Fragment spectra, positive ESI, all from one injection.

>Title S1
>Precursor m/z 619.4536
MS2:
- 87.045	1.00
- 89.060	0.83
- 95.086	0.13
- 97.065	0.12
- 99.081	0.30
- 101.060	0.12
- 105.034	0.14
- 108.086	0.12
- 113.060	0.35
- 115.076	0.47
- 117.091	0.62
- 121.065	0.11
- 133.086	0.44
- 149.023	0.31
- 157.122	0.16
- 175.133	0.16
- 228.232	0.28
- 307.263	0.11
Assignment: Small ions: 121.065 C8H9O+, 117.091 C6H13O2+, 115.076 C6H11O2+, 113.060 C6H9O2+, 101.060 C5H9O2+, 99.081 C6H11O+, 97.065 C6H9O+, 95.086 C7H11+, 89.060 C4H9O2+, 87.045 C4H7O2+. Often a marker: 89.060 (polyethylene glycol unit); isomers are possible. Formula: undetermined. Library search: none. RT 31.6 min.

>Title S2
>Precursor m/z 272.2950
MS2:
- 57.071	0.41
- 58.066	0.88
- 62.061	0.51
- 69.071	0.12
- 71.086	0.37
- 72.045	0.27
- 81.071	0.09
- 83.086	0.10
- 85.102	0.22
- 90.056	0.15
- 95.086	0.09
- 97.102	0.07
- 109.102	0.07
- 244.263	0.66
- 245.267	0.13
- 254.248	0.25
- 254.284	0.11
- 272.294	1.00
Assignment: Small ions: 85.102 C6H13+, 72.045 C3H6NO+, 71.086 C5H11+, 69.071 C5H9+, 62.061 C2H8NO+, 58.066 C3H8N+, 57.071 C4H9+. Formula: undetermined. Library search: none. RT 31.5 min.

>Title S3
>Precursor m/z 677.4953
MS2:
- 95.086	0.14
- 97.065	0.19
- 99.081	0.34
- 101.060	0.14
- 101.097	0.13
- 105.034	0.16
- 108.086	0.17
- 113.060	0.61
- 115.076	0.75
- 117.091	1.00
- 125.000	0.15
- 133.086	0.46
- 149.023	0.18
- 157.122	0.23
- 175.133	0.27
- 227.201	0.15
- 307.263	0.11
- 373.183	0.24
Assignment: Small ions: 117.091 C6H13O2+, 115.076 C6H11O2+, 113.060 C6H9O2+, 101.097 C6H13O+, 101.060 C5H9O2+, 99.081 C6H11O+, 97.065 C6H9O+, 95.086 C7H11+. Formula: undetermined. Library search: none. RT 31.6 min.

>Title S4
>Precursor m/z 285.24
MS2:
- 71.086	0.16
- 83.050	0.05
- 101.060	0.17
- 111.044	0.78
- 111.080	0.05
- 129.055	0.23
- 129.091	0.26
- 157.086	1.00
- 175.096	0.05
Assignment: Small ions: 83.050 C5H7O+, 71.086 C5H11+. Formula: undetermined. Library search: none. RT 31.6 min.

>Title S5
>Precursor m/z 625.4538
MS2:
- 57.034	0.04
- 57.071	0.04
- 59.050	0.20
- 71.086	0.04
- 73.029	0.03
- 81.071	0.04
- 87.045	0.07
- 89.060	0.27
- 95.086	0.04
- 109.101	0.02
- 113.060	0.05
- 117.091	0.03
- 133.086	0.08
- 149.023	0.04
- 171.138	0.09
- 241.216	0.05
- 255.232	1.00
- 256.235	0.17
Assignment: Small ions: 89.060 C4H9O2+, 87.045 C4H7O2+, 59.050 C3H7O+. Often a marker: 89.060 (polyethylene glycol unit); isomers are possible. Formula: undetermined. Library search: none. RT 31.6 min.

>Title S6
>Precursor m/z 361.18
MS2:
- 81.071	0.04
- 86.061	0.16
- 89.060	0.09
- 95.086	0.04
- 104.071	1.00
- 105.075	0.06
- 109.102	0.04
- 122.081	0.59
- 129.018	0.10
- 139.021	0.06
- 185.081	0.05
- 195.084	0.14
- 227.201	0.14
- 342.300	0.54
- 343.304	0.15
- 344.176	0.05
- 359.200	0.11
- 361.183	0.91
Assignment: Small ions: 122.081 C4H12NO3+, 104.071 C4H10NO2+, 89.060 C4H9O2+, 86.061 C4H8NO+. Formula: undetermined. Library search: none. RT 31.7 min.

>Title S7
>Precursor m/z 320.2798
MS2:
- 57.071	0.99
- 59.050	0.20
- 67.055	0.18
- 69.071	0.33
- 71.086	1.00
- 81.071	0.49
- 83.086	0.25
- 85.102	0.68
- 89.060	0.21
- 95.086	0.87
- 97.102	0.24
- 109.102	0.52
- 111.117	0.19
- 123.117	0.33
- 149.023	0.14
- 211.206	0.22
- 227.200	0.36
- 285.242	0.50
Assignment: Small ions: 111.117 C8H15+, 109.102 C8H13+, 97.102 C7H13+, 95.086 C7H11+, 89.060 C4H9O2+, 85.102 C6H13+, 83.086 C6H11+, 81.071 C6H9+, 71.086 C5H11+, 69.071 C5H9+, 67.055 C5H7+, 59.050 C3H7O+, 57.071 C4H9+. Often a marker: 89.060 (polyethylene glycol unit); isomers are possible. Formula: undetermined. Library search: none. RT 31.5 min.

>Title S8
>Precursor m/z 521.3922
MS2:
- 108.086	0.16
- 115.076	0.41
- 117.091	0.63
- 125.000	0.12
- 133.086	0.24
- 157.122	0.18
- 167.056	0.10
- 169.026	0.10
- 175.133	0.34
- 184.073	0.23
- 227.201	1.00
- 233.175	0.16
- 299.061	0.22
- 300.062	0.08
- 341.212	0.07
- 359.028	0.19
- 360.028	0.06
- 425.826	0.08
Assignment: Small ions: 117.091 C6H13O2+, 115.076 C6H11O2+. Formula: undetermined. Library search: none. RT 31.6 min.

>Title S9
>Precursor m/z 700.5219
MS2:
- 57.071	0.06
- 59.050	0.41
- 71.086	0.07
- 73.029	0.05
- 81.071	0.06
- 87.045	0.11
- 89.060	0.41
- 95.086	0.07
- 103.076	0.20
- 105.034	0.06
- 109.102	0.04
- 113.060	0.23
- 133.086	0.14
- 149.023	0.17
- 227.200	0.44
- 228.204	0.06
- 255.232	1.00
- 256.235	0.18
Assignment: Small ions: 113.060 C6H9O2+, 103.076 C5H11O2+, 95.086 C7H11+, 89.060 C4H9O2+, 87.045 C4H7O2+, 81.071 C6H9+, 73.029 C3H5O2+, 71.086 C5H11+, 59.050 C3H7O+, 57.071 C4H9+. Often a marker: 89.060 (polyethylene glycol unit); isomers are possible. Formula: undetermined. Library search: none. RT 31.6 min.

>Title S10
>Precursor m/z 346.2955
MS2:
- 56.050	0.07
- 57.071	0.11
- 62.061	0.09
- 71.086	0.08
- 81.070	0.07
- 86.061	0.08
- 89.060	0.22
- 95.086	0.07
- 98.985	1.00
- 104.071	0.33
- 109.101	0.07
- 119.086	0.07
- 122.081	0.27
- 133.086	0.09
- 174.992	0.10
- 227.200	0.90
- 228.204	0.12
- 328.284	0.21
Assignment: Small ions: 122.081 C4H12NO3+, 119.086 C9H11+, 109.101 C8H13+, 104.071 C4H10NO2+, 95.086 C7H11+, 89.060 C4H9O2+, 86.061 C4H8NO+, 81.070 C6H9+, 71.086 C5H11+, 62.061 C2H8NO+, 57.071 C4H9+, 56.050 C3H6N+. Often a marker: 89.060 (polyethylene glycol unit); isomers are possible. Formula: undetermined. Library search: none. RT 31.6 min.

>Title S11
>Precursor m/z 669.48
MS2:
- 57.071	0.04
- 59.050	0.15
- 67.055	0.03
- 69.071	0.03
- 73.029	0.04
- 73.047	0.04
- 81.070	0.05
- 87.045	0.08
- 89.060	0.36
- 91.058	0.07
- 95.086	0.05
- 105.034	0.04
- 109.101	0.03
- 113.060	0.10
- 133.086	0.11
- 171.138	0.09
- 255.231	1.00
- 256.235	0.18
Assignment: Small ions: 113.060 C6H9O2+, 89.060 C4H9O2+, 87.045 C4H7O2+, 81.070 C6H9+, 59.050 C3H7O+. Often a marker: 89.060 (polyethylene glycol unit); isomers are possible. Formula: undetermined. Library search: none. RT 31.6 min.

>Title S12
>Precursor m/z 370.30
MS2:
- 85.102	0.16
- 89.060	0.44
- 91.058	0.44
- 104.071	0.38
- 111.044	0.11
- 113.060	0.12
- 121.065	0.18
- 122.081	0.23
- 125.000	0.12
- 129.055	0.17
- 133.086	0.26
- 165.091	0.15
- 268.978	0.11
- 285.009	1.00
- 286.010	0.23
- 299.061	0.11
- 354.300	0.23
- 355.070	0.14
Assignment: Small ions: 122.081 C4H12NO3+, 121.065 C8H9O+, 113.060 C6H9O2+, 111.044 C6H7O2+, 104.071 C4H10NO2+, 89.060 C4H9O2+, 85.102 C6H13+. Often a marker: 89.060 (polyethylene glycol unit); isomers are possible. Formula: undetermined. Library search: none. RT 31.5 min.

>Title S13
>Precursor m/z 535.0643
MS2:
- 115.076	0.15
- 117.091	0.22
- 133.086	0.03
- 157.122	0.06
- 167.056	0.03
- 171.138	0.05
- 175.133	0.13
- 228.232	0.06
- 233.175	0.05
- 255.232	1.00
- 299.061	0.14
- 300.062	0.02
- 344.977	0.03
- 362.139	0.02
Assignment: Small ions: 117.091 C6H13O2+, 115.076 C6H11O2+. Formula: undetermined. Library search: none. RT 31.7 min.

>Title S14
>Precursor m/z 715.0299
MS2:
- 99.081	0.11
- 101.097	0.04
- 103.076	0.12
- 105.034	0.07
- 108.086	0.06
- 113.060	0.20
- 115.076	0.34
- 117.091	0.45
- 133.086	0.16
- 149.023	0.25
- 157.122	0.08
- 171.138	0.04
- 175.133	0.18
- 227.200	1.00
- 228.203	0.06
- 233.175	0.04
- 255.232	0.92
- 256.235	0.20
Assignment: Small ions: 117.091 C6H13O2+, 115.076 C6H11O2+, 113.060 C6H9O2+, 103.076 C5H11O2+, 99.081 C6H11O+. Formula: undetermined. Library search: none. RT 31.6 min.

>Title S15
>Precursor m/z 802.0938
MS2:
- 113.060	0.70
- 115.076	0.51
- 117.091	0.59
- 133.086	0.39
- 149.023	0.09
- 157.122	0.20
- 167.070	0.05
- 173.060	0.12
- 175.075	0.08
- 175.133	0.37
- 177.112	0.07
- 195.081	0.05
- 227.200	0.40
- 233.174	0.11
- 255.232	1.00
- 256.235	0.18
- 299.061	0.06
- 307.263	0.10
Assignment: Small ions: 117.091 C6H13O2+, 115.076 C6H11O2+, 113.060 C6H9O2+. Formula: undetermined. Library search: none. RT 31.5 min.

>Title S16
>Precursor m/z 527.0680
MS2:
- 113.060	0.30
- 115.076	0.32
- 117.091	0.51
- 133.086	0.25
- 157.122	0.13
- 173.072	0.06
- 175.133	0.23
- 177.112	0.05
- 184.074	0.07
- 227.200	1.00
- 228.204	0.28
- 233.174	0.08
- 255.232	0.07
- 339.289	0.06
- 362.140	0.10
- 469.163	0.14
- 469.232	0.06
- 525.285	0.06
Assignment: Small ions: 117.091 C6H13O2+, 115.076 C6H11O2+, 113.060 C6H9O2+. Formula: undetermined. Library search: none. RT 31.7 min.

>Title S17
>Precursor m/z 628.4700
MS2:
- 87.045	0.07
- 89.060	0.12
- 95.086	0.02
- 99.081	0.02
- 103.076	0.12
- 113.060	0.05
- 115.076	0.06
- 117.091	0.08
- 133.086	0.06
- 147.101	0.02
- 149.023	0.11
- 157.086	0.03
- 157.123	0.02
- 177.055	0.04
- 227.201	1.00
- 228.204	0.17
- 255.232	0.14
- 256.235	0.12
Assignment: Small ions: 117.091 C6H13O2+, 115.076 C6H11O2+, 103.076 C5H11O2+, 89.060 C4H9O2+, 87.045 C4H7O2+. Formula: undetermined. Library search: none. RT 31.7 min.

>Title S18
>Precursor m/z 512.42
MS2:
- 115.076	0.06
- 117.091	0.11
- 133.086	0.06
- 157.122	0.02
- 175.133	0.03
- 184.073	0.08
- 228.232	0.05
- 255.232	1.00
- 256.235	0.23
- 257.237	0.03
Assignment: Small ions: 117.091 C6H13O2+, 115.076 C6H11O2+. Formula: undetermined. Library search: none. RT 31.5 min.

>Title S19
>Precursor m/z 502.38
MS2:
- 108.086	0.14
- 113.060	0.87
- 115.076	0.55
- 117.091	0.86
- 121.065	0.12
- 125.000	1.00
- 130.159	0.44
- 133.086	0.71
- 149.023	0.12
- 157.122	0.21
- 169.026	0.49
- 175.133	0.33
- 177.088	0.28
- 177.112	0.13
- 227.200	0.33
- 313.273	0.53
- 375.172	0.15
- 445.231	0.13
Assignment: Small ions: 130.159 C8H20N+, 117.091 C6H13O2+, 115.076 C6H11O2+, 113.060 C6H9O2+. Formula: undetermined. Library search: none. RT 31.5 min.

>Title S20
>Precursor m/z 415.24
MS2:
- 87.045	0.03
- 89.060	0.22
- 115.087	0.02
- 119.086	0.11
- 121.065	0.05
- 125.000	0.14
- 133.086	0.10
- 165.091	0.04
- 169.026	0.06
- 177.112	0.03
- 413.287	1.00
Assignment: Small ions: 121.065 C8H9O+, 119.086 C9H11+, 89.060 C4H9O2+. Often a marker: 89.060 (polyethylene glycol unit); isomers are possible. Formula: undetermined. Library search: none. RT 31.6 min.

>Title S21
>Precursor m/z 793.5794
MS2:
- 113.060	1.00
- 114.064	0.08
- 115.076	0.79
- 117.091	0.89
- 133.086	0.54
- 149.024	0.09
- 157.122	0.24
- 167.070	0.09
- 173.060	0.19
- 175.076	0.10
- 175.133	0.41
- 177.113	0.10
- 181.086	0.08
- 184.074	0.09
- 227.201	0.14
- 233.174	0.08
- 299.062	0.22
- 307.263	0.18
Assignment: Small ions: 117.091 C6H13O2+, 115.076 C6H11O2+, 113.060 C6H9O2+. Formula: undetermined. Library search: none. RT 31.5 min.

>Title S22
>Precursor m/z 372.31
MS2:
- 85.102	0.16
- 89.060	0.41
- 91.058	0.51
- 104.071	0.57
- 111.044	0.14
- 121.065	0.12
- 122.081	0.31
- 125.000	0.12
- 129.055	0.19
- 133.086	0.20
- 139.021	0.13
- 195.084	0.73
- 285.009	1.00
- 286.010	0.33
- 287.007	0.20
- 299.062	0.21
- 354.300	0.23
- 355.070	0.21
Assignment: Small ions: 122.081 C4H12NO3+, 111.044 C6H7O2+, 104.071 C4H10NO2+, 89.060 C4H9O2+, 85.102 C6H13+. Often a marker: 89.060 (polyethylene glycol unit); isomers are possible. Formula: undetermined. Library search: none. RT 31.5 min.

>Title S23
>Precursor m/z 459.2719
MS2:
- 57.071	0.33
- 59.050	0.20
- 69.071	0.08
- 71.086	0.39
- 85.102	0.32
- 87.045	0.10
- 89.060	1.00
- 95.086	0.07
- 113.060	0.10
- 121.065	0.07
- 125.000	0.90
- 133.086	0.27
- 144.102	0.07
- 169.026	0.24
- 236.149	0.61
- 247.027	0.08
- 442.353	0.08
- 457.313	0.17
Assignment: Small ions: 121.065 C8H9O+, 113.060 C6H9O2+, 95.086 C7H11+, 89.060 C4H9O2+, 87.045 C4H7O2+, 85.102 C6H13+, 71.086 C5H11+, 69.071 C5H9+, 59.050 C3H7O+, 57.071 C4H9+. Often a marker: 89.060 (polyethylene glycol unit); isomers are possible. Formula: undetermined. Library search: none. RT 31.7 min.

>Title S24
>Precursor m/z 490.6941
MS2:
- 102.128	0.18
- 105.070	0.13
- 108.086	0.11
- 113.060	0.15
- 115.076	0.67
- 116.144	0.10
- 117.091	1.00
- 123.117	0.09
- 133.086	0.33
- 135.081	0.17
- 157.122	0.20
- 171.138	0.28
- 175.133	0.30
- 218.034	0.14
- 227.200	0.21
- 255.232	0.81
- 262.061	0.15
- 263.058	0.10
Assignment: Small ions: 123.117 C9H15+, 117.091 C6H13O2+, 116.144 C7H18N+, 115.076 C6H11O2+, 113.060 C6H9O2+, 105.070 C8H9+, 102.128 C6H16N+. Formula: undetermined. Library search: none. RT 31.6 min.

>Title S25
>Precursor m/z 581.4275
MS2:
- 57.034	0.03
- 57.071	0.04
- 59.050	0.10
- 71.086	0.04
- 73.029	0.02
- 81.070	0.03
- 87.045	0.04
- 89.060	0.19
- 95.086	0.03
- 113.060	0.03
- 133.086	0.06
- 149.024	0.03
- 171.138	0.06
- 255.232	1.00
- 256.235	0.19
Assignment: Small ions: 89.060 C4H9O2+, 59.050 C3H7O+. Often a marker: 89.060 (polyethylene glycol unit); isomers are possible. Formula: undetermined. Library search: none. RT 31.6 min.

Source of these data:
Sample origin: Theonella swinhoei
Instrument: Q Exactive
Preparation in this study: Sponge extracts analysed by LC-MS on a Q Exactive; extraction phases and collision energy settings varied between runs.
Dataset: Theonella swinhoei (white chemotype)
MassIVE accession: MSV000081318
